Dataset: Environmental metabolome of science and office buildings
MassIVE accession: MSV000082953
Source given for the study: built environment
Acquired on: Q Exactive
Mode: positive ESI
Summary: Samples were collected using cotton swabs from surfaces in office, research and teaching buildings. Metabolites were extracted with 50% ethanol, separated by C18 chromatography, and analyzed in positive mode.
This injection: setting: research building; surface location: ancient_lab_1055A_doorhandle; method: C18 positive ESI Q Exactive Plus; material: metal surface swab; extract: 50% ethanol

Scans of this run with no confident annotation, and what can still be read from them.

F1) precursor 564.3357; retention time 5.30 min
227.1276 ... 100 (C12H19O4+)
189.1122 ... 94 (C9H17O4+)
125.0961 ... 83 (C8H13O+)
245.1382 ... 59 (C12H21O5+)
529.3006 ... 50 (C27H45O10+ (loss of H2O + NH3))
97.1012 ... 45 (C7H13+)
359.2062 ... 42 (C18H31O7+)
369.2272 ... 42 (C20H33O6+ (loss of C7H17NO5))
511.2899 ... 41 (C27H43O9+ (loss of 2 H2O + NH3))
341.1956 ... 39 (C18H29O6+)
143.0702 ... 37 (C7H11O3+)
83.0855 ... 36 (C6H11+)
213.1120 ... 35 (C11H17O4+)
175.0967 ... 32 (C8H15O4+)
387.2402 ... 31
387.2009 ... 29 (C19H31O8+ (loss of C8H19NO3))
199.0964 ... 29 (C10H15O4+)
111.0804 ... 25 (C7H11O+)
Assignment: Tentative composition C27H50NO11+.

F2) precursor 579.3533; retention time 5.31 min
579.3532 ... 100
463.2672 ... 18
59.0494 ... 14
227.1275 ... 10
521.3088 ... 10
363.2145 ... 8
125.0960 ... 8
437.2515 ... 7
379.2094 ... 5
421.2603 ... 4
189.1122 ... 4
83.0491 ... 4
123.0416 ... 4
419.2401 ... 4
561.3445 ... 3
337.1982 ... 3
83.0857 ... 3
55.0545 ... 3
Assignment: Small ions: 125.0960 C8H13O+, 83.0857 C6H11+, 83.0491 C5H7O+, 59.0494 C3H7O+, 55.0545 C4H7+.

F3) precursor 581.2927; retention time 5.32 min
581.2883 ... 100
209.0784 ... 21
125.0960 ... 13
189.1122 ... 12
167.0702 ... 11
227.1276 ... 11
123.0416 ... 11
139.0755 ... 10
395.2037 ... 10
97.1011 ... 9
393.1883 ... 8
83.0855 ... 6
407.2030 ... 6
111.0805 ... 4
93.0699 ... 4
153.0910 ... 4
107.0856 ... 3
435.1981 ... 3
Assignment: Tentative formulas, best first: C28H46NaO11+ 0.09. Small ions: 153.0910 C9H13O2+, 139.0755 C8H11O2+, 125.0960 C8H13O+, 111.0805 C7H11O+, 107.0856 C8H11+, 97.1011 C7H13+, 93.0699 C7H9+, 83.0855 C6H11+.

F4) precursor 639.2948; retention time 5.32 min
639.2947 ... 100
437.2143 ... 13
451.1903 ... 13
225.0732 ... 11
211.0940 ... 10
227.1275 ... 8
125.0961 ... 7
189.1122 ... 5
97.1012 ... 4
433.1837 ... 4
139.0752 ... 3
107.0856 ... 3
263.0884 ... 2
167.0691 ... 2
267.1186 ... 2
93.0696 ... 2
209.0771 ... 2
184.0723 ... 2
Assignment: Small ions: 125.0961 C8H13O+, 107.0856 C8H11+, 97.1012 C7H13+, 93.0696 C7H9+.

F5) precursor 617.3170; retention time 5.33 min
227.1277 ... 100 (C12H19O4+)
189.1121 ... 64 (C9H17O4+)
125.0961 ... 59 (C8H13O+)
139.0753 ... 49 (C8H11O2+)
167.0702 ... 34 (C9H11O3+)
97.1013 ... 32 (C7H13+)
411.1979 ... 29
415.2333 ... 27 (C21H35O8+)
149.0960 ... 22 (C10H13O+)
397.2228 ... 22 (C21H33O7+)
245.1374 ... 21 (C12H21O5+)
107.0855 ... 21 (C8H11+)
581.2968 ... 17 (C30H45O11+ (loss of 2 H2O))
429.2092 ... 14
123.0804 ... 14 (C8H11O+)
99.0443 ... 13 (C5H7O2+)
59.0494 ... 13 (C3H7O+)
83.0854 ... 12 (C6H11+)
Assignment: Tentative composition C30H49O13+.

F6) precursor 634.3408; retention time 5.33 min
227.1276 ... 100 (C12H19O4+)
139.0753 ... 60 (C8H11O2+)
415.2324 ... 48 (C21H35O8+)
411.2006 ... 46 (C21H31O8+)
189.1122 ... 44 (C9H17O4+)
167.0701 ... 42 (C9H11O3+)
125.0960 ... 40 (C8H13O+)
581.2940 ... 33 (C30H45O11+ (loss of 2 H2O + NH3))
97.1012 ... 21 (C7H13+)
397.2222 ... 21 (C21H33O7+)
245.1380 ... 20 (C12H21O5+)
429.2106 ... 20 (C21H33O9+)
107.0856 ... 11 (C8H11+)
563.2812 ... 10
83.0853 ... 10 (C6H11+)
171.1016 ... 8 (C9H15O3+)
111.0804 ... 8 (C7H11O+)
93.0699 ... 8 (C7H9+)
Assignment: Tentative composition C30H52NO13+. Estimated probability 0.69.

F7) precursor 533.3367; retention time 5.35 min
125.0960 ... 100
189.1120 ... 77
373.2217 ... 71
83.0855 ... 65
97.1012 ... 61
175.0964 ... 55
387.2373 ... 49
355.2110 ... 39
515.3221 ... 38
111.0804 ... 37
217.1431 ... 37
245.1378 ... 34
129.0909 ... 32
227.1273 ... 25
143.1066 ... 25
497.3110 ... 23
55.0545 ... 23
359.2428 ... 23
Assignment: Tentative formulas, best first: C25H49N4O6S+ 0.43. Small ions: 143.1066 C8H15O2+, 129.0909 C7H13O2+, 125.0960 C8H13O+, 111.0804 C7H11O+, 97.1012 C7H13+, 83.0855 C6H11+, 55.0545 C4H7+.

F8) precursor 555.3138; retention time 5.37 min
555.3132 ... 100 (C27H48NaO10+ precursor)
395.2034 ... 11 (C19H32NaO7+ (loss of C8H16O3))
367.2089 ... 9 (C18H32NaO6+ (loss of C9H16O4))
125.0960 ... 8 (C8H13O+)
409.2194 ... 6 (C20H34NaO7+ (loss of C7H14O3))
97.1012 ... 5 (C7H13+)
227.1277 ... 5 (C12H19O4+)
381.2246 ... 5 (C19H34NaO6+ (loss of C8H14O4))
189.1120 ... 5 (C9H17O4+)
83.0855 ... 4 (C6H11+)
211.0940 ... 3 (C9H16NaO4+)
183.0994 ... 3 (C8H16NaO3+)
107.0854 ... 3 (C8H11+)
111.0804 ... 2 (C7H11O+)
55.0545 ... 2 (C4H7+)
95.0854 ... 2 (C7H11+)
109.1011 ... 2 (C8H13+)
213.1115 ... 2 (C11H17O4+)
Assignment: Tentative composition C27H48NaO10+.
